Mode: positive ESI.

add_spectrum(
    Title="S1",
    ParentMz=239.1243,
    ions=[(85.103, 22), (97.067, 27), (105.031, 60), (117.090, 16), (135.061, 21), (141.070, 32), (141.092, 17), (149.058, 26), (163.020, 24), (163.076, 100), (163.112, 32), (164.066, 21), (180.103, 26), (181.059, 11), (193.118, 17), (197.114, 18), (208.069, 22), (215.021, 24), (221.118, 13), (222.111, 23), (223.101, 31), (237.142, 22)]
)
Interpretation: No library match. No formula scored well. Precursor loses C2H2O to 197.114, CH2O2 to 193.118. Fragments with one fitting formula: 85.103 C6H13+. RT = 172 s

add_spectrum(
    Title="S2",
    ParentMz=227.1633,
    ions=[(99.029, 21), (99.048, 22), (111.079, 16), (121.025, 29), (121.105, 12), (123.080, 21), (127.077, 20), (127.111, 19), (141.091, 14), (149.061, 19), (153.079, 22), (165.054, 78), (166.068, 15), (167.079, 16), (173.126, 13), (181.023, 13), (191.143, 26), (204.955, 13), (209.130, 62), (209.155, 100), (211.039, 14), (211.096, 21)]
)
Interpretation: Tentative composition C13H23O3+. Some main peaks are unassigned, so the spectrum may be mixed. RT = 166 s

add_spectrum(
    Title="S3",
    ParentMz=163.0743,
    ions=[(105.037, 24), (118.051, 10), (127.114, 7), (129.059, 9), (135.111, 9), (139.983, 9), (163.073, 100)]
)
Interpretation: The ion is C10H11O2+. This scan alone may not settle the call. RT = 165 s

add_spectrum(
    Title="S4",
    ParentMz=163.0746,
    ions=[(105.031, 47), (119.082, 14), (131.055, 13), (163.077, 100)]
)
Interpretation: Tentative composition C10H11O2+. RT = 189 s

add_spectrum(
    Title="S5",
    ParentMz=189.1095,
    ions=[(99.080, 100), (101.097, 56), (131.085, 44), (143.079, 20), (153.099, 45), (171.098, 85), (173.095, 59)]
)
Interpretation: The ion is C9H17O4+. This scan alone may not settle the call. RT = 187 s

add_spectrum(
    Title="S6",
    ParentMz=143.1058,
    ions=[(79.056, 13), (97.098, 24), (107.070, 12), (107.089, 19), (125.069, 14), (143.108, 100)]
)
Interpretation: Likely formula C8H14O2 ([M+H]+, ion C8H15O2+). RT = 163 s

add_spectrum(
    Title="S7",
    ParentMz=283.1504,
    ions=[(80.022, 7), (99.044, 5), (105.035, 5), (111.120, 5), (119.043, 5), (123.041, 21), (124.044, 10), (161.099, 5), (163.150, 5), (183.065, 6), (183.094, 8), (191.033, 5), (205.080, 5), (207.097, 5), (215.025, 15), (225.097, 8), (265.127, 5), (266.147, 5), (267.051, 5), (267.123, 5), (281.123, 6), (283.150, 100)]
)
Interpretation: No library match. No formula scored well. Fragments with one fitting formula: 163.150 C12H19+, 80.022 C3H2N3+. RT = 169 s

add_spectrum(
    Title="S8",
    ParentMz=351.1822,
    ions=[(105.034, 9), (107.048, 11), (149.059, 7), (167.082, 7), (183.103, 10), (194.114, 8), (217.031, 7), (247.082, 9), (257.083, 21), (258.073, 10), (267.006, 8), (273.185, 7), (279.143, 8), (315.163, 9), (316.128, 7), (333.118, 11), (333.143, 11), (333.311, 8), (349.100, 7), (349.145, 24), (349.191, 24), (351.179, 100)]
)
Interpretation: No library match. No formula scored well. Precursor loses 2 H2O to 315.163. RT = 193 s

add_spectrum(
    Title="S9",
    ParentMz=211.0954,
    ions=[(105.034, 48, "C7H5O+"), (105.070, 9, "C8H9+"), (106.044, 11), (112.081, 2), (114.032, 6), (135.067, 3), (143.996, 7), (147.120, 5), (148.995, 9), (149.060, 100, "C9H9O2+"), (149.099, 7), (150.067, 6), (153.096, 6), (167.051, 5), (175.148, 8), (176.110, 8), (183.093, 6), (193.084, 6, "C11H13O3+"), (193.110, 11), (209.121, 9), (211.099, 29)]
)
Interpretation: [M+H]+ of C11H14O4; best candidate, uncertain: 2-(2-Hydroxyethoxy)ethyl benzoate, O=C(OCCOCCO)c1ccccc1. RT = 166 s.
Chance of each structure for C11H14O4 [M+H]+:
  2-(2-Hydroxyethoxy)ethyl benzoate, O=C(OCCOCCO)c1ccccc1: 60%
  2-(methoxymethoxy)ethyl benzoate, COCOCCOC(=O)c1ccccc1: 10%
  other: 30%

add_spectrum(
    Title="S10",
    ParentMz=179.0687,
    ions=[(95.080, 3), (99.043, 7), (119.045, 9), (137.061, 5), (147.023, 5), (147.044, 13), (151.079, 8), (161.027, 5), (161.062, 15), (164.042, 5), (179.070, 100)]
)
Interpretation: The ion is C10H11O3+. RT = 181 s

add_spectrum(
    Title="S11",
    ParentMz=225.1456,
    ions=[(107.088, 6), (109.107, 6), (123.084, 5), (127.116, 10), (137.090, 9), (147.117, 6, "C11H15+"), (151.115, 8), (164.115, 8), (165.123, 11), (171.119, 9), (173.130, 5), (189.091, 7), (189.130, 18), (191.084, 6), (206.872, 6), (207.066, 6), (207.136, 100, "C13H19O2+"), (207.945, 7), (208.139, 6), (208.156, 9), (209.149, 6), (225.147, 67, "C13H21O3+ (precursor)")]
)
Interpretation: Likely formula C13H20O3 ([M+H]+, ion C13H21O3+). This scan alone may not settle the call. RT = 184 s

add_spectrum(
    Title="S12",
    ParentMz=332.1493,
    ions=[(105.030, 18), (124.050, 9), (149.024, 11, "C8H5O3+"), (149.059, 100, "C9H9O2+"), (150.060, 13), (151.067, 9), (163.076, 11, "C10H11O2+"), (165.063, 7), (178.998, 8), (189.085, 8), (249.039, 10), (249.078, 8), (255.101, 12, "C16H15O3+"), (256.114, 7), (275.046, 7), (281.122, 8), (285.116, 10), (295.186, 16), (313.121, 7), (314.141, 16, "C18H20NO4+"), (315.128, 9), (330.208, 9)]
)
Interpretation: Tentative composition C18H22NO5+. RT = 169 s.
Chance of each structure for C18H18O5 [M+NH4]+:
  Diethylene glycol dibenzoate, O=C(OCCOCCOC(=O)c1ccccc1)c1ccccc1: 18%
  other: 82%

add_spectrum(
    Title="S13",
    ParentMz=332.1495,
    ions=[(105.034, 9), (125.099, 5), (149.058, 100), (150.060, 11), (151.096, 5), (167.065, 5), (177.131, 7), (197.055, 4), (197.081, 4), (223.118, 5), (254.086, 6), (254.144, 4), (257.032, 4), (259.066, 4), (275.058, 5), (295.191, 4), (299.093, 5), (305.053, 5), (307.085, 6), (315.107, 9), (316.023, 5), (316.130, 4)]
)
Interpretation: The ion is C18H22NO5+. This scan alone may not settle the call. Some main peaks are unassigned, so the spectrum may be mixed. RT = 183 s

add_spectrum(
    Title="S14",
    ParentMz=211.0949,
    ions=[(100.076, 4), (101.036, 4), (101.061, 6, "C5H9O2+"), (105.035, 28, "C7H5O+ benzoyl"), (106.010, 4), (106.038, 4), (107.040, 7), (122.097, 3), (125.978, 4), (135.079, 6, "C9H11O+"), (149.008, 9), (149.058, 100, "C9H9O2+"), (150.057, 7), (157.071, 7), (165.050, 5), (167.130, 5), (175.091, 7), (182.985, 7), (193.070, 6), (193.117, 8), (195.124, 6), (211.091, 23)]
)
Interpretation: [M+H]+ of C11H14O4, probably 2-(2-Hydroxyethoxy)ethyl benzoate, O=C(OCCOCCO)c1ccccc1. Likely class: Benzene and substituted derivatives. This scan alone may not settle the call. RT = 165 s.
Chance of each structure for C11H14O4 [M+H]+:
  2-(2-Hydroxyethoxy)ethyl benzoate, O=C(OCCOCCO)c1ccccc1: 76%
  other: 24%

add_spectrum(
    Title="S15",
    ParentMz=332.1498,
    ions=[(105.032, 7, "C7H5O+"), (149.060, 100, "C9H9O2+"), (150.026, 4), (150.057, 11), (153.103, 5), (158.074, 4), (181.053, 7), (211.080, 6), (213.093, 5, "C14H13O2+"), (235.053, 4), (237.083, 4), (249.099, 4), (253.089, 6), (258.994, 3), (259.105, 4), (279.076, 3), (284.099, 4), (285.089, 3), (295.097, 6), (313.148, 5), (314.152, 4), (315.134, 4)]
)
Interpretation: Tentative composition C18H22NO5+. RT = 164 s

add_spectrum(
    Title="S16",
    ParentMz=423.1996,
    ions=[(161.058, 3), (163.077, 15, "C10H11O2+"), (167.021, 4), (167.068, 100, "C9H11O3+"), (168.073, 7), (179.072, 4), (181.087, 7, "C10H13O3+"), (187.070, 4), (193.085, 10, "C11H13O3+"), (194.088, 3), (201.086, 3), (219.102, 3), (233.116, 3), (237.104, 4), (251.125, 2), (355.151, 18, "C21H23O5+"), (356.152, 4), (387.132, 5), (387.179, 20, "C22H27O6+"), (388.164, 3), (405.183, 21), (406.190, 6)]
)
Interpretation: [M+H]+ of C22H30O8; best candidate, uncertain: 5,5'-Dimethoxysecoisolariciresinol, COc1cc(CC(CO)C(CO)Cc2cc(OC)c(O)c(OC)c2)cc(OC)c1O. Likely class: Dibenzylbutane lignans. RT = 180 s.
Chance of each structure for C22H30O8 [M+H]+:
  5,5'-Dimethoxysecoisolariciresinol, COc1cc(CC(CO)C(CO)Cc2cc(OC)c(O)c(OC)c2)cc(OC)c1O: 55%
  other: 45%

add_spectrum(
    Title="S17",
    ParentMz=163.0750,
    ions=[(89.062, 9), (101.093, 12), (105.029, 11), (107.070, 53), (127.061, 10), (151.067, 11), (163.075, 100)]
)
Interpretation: Tentative composition C10H11O2+. This scan alone may not settle the call. RT = 173 s

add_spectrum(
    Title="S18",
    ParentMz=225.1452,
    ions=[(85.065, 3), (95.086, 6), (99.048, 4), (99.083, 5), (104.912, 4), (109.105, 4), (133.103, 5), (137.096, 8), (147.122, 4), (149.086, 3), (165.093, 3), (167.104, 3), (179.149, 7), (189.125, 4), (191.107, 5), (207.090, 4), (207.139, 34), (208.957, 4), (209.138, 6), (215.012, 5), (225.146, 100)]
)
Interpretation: The ion is C13H21O3+. This scan alone may not settle the call. RT = 188 s

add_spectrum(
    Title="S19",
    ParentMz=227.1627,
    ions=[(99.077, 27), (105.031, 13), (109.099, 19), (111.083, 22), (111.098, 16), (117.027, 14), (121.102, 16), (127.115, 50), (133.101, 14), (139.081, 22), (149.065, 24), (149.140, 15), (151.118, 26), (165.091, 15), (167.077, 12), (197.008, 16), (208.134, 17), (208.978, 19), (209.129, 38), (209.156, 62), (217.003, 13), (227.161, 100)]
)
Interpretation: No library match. No formula scored well. Fragments with one fitting formula: 149.140 C5H17N4O+, 121.102 C9H13+. RT = 183 s

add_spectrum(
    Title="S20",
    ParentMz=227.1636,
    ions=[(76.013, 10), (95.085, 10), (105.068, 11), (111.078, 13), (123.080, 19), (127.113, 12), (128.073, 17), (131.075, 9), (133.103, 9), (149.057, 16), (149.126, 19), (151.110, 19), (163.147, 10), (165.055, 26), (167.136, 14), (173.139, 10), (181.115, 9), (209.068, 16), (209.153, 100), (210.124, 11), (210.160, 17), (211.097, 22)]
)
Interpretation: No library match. No formula scored well. Precursor loses H2O to 209.153, CH2O2 + H2O to 163.147. Fragments with one fitting formula: 127.113 C8H15O+. RT = 164 s

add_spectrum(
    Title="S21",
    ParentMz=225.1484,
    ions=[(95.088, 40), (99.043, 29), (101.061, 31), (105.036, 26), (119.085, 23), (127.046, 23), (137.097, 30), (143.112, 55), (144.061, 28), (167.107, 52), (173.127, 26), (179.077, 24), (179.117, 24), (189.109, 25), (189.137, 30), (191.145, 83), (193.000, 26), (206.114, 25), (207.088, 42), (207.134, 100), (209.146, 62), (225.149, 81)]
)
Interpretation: Tentative composition C13H21O3+. Some main peaks are unassigned, so the spectrum may be mixed. RT = 171 s

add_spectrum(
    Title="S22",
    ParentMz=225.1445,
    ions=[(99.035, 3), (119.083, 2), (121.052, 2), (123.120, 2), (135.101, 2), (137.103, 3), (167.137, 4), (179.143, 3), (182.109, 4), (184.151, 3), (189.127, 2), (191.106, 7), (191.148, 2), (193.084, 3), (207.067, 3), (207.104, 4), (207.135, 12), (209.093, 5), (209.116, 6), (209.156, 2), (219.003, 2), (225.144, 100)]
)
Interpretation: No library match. No formula scored well. Precursor loses H2O to 207.135. Fragments with one fitting formula: 135.101 C6H15O3+. RT = 190 s

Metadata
Source given for the study: environmental samples
Instrument: maXis
Study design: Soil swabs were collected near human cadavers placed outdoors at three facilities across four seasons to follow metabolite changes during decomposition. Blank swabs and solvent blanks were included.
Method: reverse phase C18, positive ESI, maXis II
Treatment: cadaver decomposition
Material: soil swab near human cadaver
Setting: temperate forest facility
Study: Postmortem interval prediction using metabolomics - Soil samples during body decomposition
